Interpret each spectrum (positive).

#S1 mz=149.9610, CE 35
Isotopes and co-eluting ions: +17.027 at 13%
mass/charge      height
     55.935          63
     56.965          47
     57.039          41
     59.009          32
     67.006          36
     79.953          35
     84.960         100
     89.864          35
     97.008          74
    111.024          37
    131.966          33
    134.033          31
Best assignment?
Reads as inorganic or metal-containing ion. This scan alone may not settle the call. Estimated probability 0.78. RT 8 s.

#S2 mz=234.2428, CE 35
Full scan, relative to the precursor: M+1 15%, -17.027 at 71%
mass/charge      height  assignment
     57.034          11    C3H5O+
     57.070          42     C4H9+
     59.050         100    C3H7O+
     69.070           5     C5H9+
     71.086          35    C5H11+
     73.029          13
     84.960          63
     85.102          26    C6H13+
    102.971           5
    114.956           6
    188.956           5
    216.951          34
    219.986          10
Identity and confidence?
Likely formula C13H28O2 ([M+NH4]+, ion C13H32NO2+). Class: Organooxygen compounds. Estimated probability 0.80. RT 32 s.

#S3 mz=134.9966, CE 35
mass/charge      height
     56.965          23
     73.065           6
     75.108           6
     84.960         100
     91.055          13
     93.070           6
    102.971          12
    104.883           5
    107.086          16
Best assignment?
Reads as inorganic or metal-containing ion. Estimated probability 0.80. The spectrum may be mixed. RT 35 s.

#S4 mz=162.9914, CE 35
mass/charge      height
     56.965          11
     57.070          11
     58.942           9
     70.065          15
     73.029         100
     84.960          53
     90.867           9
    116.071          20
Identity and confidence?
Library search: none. Formula: undetermined. The spectrum may be mixed. RT 36 s.

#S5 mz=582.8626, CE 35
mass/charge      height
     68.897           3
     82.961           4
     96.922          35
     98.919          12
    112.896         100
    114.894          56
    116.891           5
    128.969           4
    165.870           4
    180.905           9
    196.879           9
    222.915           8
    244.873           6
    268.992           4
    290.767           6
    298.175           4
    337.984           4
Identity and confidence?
Reads as inorganic or metal-containing ion. Estimated probability 0.80. The spectrum may be mixed. RT 39 s.

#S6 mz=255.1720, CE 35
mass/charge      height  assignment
     55.055          79     C4H7+
     57.070          89     C4H9+
     67.055          42     C5H7+
     69.070         100     C5H9+
     80.948          70
     81.070          61     C6H9+
     83.086          76    C6H11+
     85.101          28    C6H13+
     88.915          27
     93.070          50
     95.086          44    C7H11+
     97.065          38
     97.102          48    C7H13+
    104.989          29
What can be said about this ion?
Likely formula C13H28O2 ([M+K]+, ion C13H28KO2+). Another ion of the same compound would help confirm this. Estimated probability 0.87. The spectrum may be mixed. RT 41 s.

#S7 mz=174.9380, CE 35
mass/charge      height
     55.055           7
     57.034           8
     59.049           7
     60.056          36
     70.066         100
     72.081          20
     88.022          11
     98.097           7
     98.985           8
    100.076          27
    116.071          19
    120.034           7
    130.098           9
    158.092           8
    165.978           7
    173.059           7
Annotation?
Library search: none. Formula: undetermined. The spectrum may be mixed. RT 41 s.

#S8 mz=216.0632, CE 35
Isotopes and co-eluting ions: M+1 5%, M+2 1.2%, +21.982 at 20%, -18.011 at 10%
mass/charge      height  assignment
     62.060         100   C2H8NO+
     81.070           8
     98.985          55    H4O4P+
    142.035           8
    173.022          20 C3H10O6P+ (loss of C2H5N)
    198.053          16 C5H13NO5P+ (loss of H2O)
Best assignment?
Likely glycerol-3-phosphoethanolamine, NCCOP(=O)(O)OCC(O)CO (C5H14NO6P, [M+H]+). Class: Glycerophospholipids. Estimated probability 0.87. RT 43 s.
Ranked candidates for C5H14NO6P [M+H]+: glycerol-3-phosphoethanolamine, NCCOP(=O)(O)OCC(O)CO (0.87); none of these (0.13)

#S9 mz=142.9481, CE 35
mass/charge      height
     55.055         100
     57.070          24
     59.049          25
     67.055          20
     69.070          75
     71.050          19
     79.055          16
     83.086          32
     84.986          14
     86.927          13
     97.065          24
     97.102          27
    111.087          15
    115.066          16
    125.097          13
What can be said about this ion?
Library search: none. Formula: undetermined. The spectrum may be mixed. RT 43 s.

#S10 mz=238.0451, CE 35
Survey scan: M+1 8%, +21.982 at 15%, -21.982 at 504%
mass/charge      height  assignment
     54.902           6
     57.034           7    C3H5O+
     84.045          10   C4H6NO+
     84.947           6
    149.915           7
    149.985           7
    176.993          10 C3H7NaO5P+ (loss of C2H7NO)
    187.893           7
    195.004         100 C3H9NaO6P+ (loss of C2H5N)
What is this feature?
Likely glycerol-3-phosphoethanolamine, NCCOP(=O)(O)OCC(O)CO (C5H14NO6P, [M+Na]+). Estimated probability 0.80. RT 43 s.
Ranked candidates for C5H14NO6P [M+Na]+: glycerol-3-phosphoethanolamine, NCCOP(=O)(O)OCC(O)CO (0.80); none of these (0.20)

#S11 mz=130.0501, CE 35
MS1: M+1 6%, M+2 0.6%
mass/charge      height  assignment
     56.050          13 C3H6N+ (loss of C2H2O3)
     84.045         100 C4H6NO+ (loss of CH2O2)
    130.050          11 C5H8NO3+ (precursor)
Which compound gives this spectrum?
Likely formula C5H7NO3 ([M+H]+, ion C5H8NO3+). Estimated probability 0.71. RT 44 s.
Ranked candidates for C5H7NO3 [M+H]+: Pyroglutamic acid, O=C1CCC(C(=O)O)N1 (0.34); 3-methyl-4-oxoazetidine-2-carboxylic acid, CC1C(=O)NC1C(=O)O (0.07); 4-Oxoproline, O=C1CNC(C(=O)O)C1 (0.05); none of these (0.54)

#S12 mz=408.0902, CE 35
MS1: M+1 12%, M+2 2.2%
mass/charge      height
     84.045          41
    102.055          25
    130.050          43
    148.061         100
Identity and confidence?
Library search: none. Ranked ion formulas (unconfirmed): C11H23NO13P+ (100% of fragment height); C16H19NNaO10+ (100% of fragment height); C22H18NO5S+ (100% of fragment height). Fragments with one fitting formula: 148.061 C5H10NO4+, 130.050 C5H8NO3+, 102.055 C4H8NO2+, 84.045 C4H6NO+. Commonly read as 84.045 (glutamate or glutamine fragment), though other structures fit. RT 44 s.

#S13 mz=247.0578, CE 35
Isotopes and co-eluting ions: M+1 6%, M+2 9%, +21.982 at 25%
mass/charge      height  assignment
     57.034           2
     75.045           3
     98.985         100    H4O4P+
    173.022          22 C3H10O6P+ (loss of C3H6O2)
Annotation?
Likely glycero-3-phospho-(1'-glycerol), O=P(O)(OCC(O)CO)OCC(O)CO (C6H15O8P, [M+H]+). Estimated probability 0.72. RT 44 s.
Ranked candidates for C6H15O8P [M+H]+: glycero-3-phospho-(1'-glycerol), O=P(O)(OCC(O)CO)OCC(O)CO (0.72); O=P(O)(OCC(O)CO)OC(CO)CO (0.04); none of these (0.24)

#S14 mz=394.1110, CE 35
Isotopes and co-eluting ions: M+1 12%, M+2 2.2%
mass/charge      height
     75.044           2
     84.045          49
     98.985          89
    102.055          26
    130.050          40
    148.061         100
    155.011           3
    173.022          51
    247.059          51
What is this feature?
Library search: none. Ranked ion formulas (unconfirmed): C11H25NO12P+ (100% of fragment height); C16H21NNaO9+ (100% of fragment height). Fragments with one fitting formula: 148.061 C5H10NO4+, 130.050 C5H8NO3+, 102.055 C4H8NO2+, 84.045 C4H6NO+. Commonly read as 84.045 (glutamate or glutamine fragment), though other structures fit. RT 44 s.

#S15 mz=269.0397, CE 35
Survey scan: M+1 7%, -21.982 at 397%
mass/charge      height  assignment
     55.054          18     C4H7+
     57.070          19     C4H9+
     62.029          11
     67.055          11     C5H7+
     67.999          10
     81.070          15     C6H9+
     83.086          17    C6H11+
     84.908          10
     97.065          12    C6H9O+
     98.985          16
    121.926          11
    153.160          10
    176.993          76 C3H7NaO5P+ (loss of C3H8O3)
    195.003          28 C3H9NaO6P+ (loss of C3H6O2)
    214.882          10
    251.239          11
    269.040         100 C6H15NaO8P+ (precursor)
Identity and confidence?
Tentatively glycero-3-phospho-(1'-glycerol), O=P(O)(OCC(O)CO)OCC(O)CO (C6H15O8P, [M+Na]+). Another ion of the same compound would help confirm this. Estimated probability 0.67. RT 45 s.

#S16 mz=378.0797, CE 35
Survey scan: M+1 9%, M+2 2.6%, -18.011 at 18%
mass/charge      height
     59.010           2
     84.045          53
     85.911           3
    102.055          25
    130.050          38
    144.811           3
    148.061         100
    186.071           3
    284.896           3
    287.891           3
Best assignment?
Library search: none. Ranked ion formulas (unconfirmed): C21H16NO4S+ (75% of fragment height); C15H17NNaO9+ (75% of fragment height); C12H21KNO10+ (75% of fragment height). Fragments with one fitting formula: 148.061 C5H10NO4+, 130.050 C5H8NO3+, 102.055 C4H8NO2+, 84.045 C4H6NO+. Commonly read as 84.045 (glutamate or glutamine fragment), though other structures fit. RT 45 s.

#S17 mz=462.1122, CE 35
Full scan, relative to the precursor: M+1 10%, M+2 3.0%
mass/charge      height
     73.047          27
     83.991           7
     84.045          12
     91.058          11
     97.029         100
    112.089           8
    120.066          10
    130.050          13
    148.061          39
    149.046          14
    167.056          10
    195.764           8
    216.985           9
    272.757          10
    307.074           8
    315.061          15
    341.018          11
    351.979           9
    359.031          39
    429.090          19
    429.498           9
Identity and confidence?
Probably not a sample metabolite as such: magnesium adduct ion, MgC16H25N3O9Cl+. Estimated probability 0.79. RT 46 s.

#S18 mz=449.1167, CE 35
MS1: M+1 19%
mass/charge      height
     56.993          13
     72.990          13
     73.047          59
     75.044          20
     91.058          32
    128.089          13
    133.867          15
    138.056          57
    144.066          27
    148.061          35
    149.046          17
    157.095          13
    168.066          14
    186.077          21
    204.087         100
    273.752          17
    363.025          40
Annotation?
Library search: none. Formula: undetermined. Fragments with one fitting formula: 149.046 C5H9O5+, 148.061 C5H10NO4+, 144.066 C6H10NO3+, 138.056 C7H8NO2+, 75.044 C3H7O2+. RT 46 s.

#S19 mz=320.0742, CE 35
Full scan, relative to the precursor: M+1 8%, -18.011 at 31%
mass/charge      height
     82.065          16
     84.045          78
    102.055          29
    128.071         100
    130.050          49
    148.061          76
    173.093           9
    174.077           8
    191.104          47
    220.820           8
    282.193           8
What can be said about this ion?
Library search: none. Ranked ion formulas (unconfirmed): C8H19NO10P+ (75% of fragment height); C13H15NNaO7+ (75% of fragment height); C10H19KNO8+ (75% of fragment height). Fragments with one fitting formula: 174.077 C7H12NO4+, 148.061 C5H10NO4+, 130.050 C5H8NO3+, 128.071 C6H10NO2+, 102.055 C4H8NO2+, 84.045 C4H6NO+, 82.065 C5H8N+. Commonly read as 84.045 (glutamate or glutamine fragment), though other structures fit. RT 46 s.

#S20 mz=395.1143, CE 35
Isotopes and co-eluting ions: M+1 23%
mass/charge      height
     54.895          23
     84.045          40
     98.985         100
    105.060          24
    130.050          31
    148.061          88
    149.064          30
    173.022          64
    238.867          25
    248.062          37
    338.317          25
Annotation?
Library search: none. Formula: undetermined. Fragments with one fitting formula: 148.061 C5H10NO4+, 130.050 C5H8NO3+, 84.045 C4H6NO+. Commonly read as 84.045 (glutamate or glutamine fragment), though other structures fit. RT 46 s.

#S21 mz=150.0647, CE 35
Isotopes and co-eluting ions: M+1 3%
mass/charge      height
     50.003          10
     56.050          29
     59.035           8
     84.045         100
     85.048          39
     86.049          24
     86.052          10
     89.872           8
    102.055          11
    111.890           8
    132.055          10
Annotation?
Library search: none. Formula: undetermined. Neutral losses: CH2O2 + H2O to 86.049. Fragments with one fitting formula: 102.055 C4H8NO2+, 84.045 C4H6NO+, 56.050 C3H6N+. Commonly read as 84.045 (glutamate or glutamine fragment), though other structures fit. RT 46 s.

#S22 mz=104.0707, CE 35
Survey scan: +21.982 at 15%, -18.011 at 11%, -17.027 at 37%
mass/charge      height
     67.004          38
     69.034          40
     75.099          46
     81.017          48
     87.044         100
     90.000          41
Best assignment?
The ion is C4H10NO2+. Some main peaks are unassigned, so the spectrum may be mixed. RT 46 s.

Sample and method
Species: Vibrio cholerae
Acquired on: Thermo Fusion Orbitrap
Method: rp pos
Strain: N16961 background
Material: bacterial cells
Dataset: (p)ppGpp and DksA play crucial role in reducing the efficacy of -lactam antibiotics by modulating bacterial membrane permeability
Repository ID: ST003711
